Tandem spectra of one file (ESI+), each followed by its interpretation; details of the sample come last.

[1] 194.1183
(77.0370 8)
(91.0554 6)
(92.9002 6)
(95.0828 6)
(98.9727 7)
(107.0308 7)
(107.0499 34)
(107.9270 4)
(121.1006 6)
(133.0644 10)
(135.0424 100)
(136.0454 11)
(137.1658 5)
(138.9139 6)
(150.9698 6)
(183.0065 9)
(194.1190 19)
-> The ion is C11H16NO2+. A better scan would help confirm this. Some main peaks are unassigned, so the spectrum may be mixed. Elutes at 4.8 min.

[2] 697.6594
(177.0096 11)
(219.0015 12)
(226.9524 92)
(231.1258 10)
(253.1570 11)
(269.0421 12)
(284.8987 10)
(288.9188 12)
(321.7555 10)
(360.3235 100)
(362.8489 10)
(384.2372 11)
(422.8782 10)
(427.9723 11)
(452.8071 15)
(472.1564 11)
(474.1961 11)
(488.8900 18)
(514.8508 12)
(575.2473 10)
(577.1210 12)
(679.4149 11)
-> The ion is C44H86N2NaO2+. A better scan would help confirm this. Some main peaks are unassigned, so the spectrum may be mixed. Elutes at 6.4 min.

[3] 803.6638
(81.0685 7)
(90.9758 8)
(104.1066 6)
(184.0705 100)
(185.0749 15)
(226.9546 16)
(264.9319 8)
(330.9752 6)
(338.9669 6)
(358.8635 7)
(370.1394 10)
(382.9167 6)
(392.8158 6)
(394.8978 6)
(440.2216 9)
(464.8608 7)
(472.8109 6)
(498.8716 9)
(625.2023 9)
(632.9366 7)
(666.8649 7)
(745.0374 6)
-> Best ion formula, uncertain: C45H92N2O7P+. Elutes at 6.2 min.

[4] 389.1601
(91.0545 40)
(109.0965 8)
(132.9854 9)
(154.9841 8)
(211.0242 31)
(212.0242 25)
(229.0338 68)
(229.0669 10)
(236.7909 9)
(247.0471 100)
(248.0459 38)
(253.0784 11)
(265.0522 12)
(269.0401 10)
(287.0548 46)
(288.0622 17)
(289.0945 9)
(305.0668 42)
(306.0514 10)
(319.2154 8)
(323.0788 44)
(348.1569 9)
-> Small ions: 91.0545 C7H7+. Commonly read as 91.0545 (benzyl or tropylium), though other structures fit. Elutes at 6.3 min.

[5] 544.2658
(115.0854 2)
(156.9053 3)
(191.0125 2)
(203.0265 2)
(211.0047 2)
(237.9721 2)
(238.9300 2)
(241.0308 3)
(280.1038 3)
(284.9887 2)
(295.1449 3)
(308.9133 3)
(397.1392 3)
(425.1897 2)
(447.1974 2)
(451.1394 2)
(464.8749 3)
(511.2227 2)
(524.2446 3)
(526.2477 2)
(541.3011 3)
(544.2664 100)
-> Best ion formula, uncertain: C31H39NNaO6+. A better scan would help confirm this. Elutes at 4.8 min.

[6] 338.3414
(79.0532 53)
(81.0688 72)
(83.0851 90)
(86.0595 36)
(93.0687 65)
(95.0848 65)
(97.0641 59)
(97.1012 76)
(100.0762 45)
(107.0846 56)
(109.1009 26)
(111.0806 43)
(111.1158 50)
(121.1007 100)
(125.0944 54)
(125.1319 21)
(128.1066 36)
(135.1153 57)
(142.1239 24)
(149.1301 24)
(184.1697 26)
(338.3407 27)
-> Likely formula C22H43NO ([M+H]+, ion C22H44NO+). Likely class: Fatty Acyls. Elutes at 6.4 min.
Assigned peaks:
- 83.0851 C6H11+
- 86.0595 C4H8NO+
- 95.0848 C7H11+
- 97.0641 C6H9O+
- 97.1012 C7H13+
- 100.0762 C5H10NO+
- 107.0846 C8H11+
- 109.1009 C8H13+
- 111.0806 C7H11O+
- 121.1007 C9H13+
- 125.1319 C9H17+
- 128.1066 C7H14NO+
- 184.1697 C11H22NO+ (C11H22 lost)
- 338.3407 precursor

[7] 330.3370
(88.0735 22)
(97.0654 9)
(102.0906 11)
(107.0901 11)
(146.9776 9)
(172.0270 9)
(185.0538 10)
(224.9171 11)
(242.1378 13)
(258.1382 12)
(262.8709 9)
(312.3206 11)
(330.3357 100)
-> Best ion formula, uncertain: C20H44NO2+. Elutes at 5.8 min.

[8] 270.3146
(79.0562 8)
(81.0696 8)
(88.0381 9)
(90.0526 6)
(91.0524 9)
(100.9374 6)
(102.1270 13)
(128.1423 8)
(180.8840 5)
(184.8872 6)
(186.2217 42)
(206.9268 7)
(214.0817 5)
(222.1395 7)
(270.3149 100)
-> Best ion formula, uncertain: C18H40N+. Elutes at 6.2 min.

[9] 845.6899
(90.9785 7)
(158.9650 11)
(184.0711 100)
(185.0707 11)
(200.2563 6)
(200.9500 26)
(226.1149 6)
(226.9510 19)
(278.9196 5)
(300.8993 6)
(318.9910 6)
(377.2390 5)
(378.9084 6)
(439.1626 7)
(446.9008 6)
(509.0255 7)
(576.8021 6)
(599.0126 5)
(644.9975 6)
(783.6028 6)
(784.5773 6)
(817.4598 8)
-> Best ion formula, uncertain: C51H94N2O5P+. Some main peaks are unassigned, so the spectrum may be mixed. Elutes at 6.3 min.

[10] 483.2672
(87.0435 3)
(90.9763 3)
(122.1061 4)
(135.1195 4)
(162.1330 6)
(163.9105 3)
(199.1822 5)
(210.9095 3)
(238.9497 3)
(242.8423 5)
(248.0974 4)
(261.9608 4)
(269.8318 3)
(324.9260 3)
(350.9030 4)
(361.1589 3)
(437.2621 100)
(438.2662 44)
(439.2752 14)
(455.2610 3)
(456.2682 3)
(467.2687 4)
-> Losses from the precursor: CO2 to 439.2752, CH2O2 to 437.2621. Elutes at 6.0 min.

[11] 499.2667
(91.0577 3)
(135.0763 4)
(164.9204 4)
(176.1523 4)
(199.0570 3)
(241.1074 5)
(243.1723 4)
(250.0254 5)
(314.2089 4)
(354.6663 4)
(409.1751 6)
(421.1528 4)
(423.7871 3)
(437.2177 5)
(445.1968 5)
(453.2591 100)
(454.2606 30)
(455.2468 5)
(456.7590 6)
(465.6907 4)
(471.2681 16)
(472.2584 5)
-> Best ion formula, uncertain: C27H40NaO7+. Likely class: Steroids and steroid derivatives. Elutes at 4.9 min.
Assigned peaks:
- 241.1074 C12H17O5+
- 453.2591 C26H38NaO5+ (CH2O2 lost)

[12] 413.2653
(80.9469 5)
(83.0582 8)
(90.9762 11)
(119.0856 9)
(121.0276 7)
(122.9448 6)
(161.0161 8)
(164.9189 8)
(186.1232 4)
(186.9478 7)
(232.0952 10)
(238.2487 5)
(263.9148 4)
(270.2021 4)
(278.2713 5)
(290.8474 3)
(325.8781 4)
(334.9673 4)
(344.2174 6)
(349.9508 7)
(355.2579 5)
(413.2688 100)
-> Best ion formula, uncertain: C24H38NaO4+. A better scan would help confirm this. Elutes at 5.7 min.

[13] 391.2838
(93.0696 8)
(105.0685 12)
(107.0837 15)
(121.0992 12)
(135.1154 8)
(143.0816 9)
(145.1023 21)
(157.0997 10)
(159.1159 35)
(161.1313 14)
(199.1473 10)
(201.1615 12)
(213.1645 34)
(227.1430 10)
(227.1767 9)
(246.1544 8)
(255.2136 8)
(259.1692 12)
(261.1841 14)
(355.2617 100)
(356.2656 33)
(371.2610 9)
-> The ion is C24H39O4+. Likely class: Steroids and steroid derivatives. A better scan would help confirm this. Elutes at 4.8 min.
Assigned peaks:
- 93.0696 C7H9+
- 159.1159 C12H15+
- 199.1473 C15H19+ (C9H20O4 lost)
- 213.1645 C16H21+ (C8H18O4 lost)
- 259.1692 C17H23O2+ (C7H16O2 lost)
- 261.1841 C17H25O2+ (C7H14O2 lost)
- 355.2617 C24H35O2+ (2 H2O lost)

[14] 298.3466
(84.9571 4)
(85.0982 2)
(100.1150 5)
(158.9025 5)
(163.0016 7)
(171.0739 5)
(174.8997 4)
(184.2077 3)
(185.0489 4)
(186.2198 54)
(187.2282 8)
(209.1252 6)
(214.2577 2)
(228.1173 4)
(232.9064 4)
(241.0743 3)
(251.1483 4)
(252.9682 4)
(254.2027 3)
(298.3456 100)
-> The ion is C20H44N+. A better scan would help confirm this. Elutes at 5.8 min.

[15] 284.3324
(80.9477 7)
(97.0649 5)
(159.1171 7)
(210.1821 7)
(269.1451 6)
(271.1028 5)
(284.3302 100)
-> Best ion formula, uncertain: C19H42N+. A better scan would help confirm this. Elutes at 6.2 min.

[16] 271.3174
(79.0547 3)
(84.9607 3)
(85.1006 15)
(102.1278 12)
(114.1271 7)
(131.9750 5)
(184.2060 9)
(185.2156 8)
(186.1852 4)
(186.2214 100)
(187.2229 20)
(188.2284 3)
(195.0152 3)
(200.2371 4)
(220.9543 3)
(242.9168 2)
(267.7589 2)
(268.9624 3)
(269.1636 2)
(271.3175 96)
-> Best ion formula, uncertain: C18H40N+. What was isolated is the M+1 isotope of that ion. Elutes at 5.4 min.

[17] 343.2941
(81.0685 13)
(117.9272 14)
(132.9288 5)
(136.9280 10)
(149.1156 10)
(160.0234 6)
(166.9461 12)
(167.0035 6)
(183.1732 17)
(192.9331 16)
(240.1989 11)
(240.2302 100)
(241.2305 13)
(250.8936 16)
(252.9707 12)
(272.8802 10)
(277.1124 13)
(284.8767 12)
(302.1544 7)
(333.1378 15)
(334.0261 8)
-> Best ion formula, uncertain: C19H39N2O3+. Elutes at 4.6 min.

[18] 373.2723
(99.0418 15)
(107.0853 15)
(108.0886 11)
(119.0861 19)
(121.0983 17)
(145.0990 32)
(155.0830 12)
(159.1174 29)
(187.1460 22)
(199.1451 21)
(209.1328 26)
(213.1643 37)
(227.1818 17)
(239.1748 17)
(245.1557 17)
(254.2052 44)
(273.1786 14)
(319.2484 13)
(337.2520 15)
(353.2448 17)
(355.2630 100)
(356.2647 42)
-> Best ion formula, uncertain: C24H37O3+. Some main peaks are unassigned, so the spectrum may be mixed. Elutes at 4.8 min.

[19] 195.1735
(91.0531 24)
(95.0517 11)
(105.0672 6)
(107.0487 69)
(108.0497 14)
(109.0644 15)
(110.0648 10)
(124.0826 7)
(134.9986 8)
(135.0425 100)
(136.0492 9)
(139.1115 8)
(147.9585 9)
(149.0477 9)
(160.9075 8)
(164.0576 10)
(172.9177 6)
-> Best ion formula, uncertain: C13H23O+. Some main peaks are unassigned, so the spectrum may be mixed. Elutes at 6.2 min.

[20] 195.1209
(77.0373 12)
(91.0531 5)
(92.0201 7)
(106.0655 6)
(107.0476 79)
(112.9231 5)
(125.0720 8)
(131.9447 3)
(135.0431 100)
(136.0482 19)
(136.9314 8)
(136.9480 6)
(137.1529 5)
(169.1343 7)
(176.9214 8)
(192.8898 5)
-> The ion is C11H16NO2+. What was isolated is the M+1 isotope of that ion. Elutes at 5.3 min.

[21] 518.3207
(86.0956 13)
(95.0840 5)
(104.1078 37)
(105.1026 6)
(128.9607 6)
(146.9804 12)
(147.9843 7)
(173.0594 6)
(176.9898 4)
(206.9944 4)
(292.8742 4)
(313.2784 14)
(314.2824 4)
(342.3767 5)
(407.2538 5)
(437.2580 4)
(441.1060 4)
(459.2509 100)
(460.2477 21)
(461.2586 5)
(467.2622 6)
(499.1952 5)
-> The ion is C24H50NNaO7P+. Elutes at 6.2 min.

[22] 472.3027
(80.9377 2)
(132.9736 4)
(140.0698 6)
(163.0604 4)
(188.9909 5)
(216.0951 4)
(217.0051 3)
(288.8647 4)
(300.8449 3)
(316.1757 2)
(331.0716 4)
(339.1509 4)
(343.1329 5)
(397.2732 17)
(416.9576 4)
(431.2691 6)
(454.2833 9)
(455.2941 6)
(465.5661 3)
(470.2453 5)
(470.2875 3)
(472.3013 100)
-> The ion is C26H43NNaO5+. A better scan would help confirm this. Elutes at 5.1 min.

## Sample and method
Organism: Propionibacterium humerusii
MS platform: maXis
Study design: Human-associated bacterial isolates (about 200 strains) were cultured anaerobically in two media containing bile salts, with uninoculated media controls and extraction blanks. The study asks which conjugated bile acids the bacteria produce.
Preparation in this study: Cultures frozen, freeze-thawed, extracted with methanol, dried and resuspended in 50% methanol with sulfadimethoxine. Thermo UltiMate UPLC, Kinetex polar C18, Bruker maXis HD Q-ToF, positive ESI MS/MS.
Sample: time: 72 h anaerobic incubation; extract: methanol; method: polar C18 reverse phase, positive ESI, maXis Q-ToF; strain: Propionibacterium acnes HL037PA2; material: bacterial culture; medium: fecal culture medium with bile salts
Data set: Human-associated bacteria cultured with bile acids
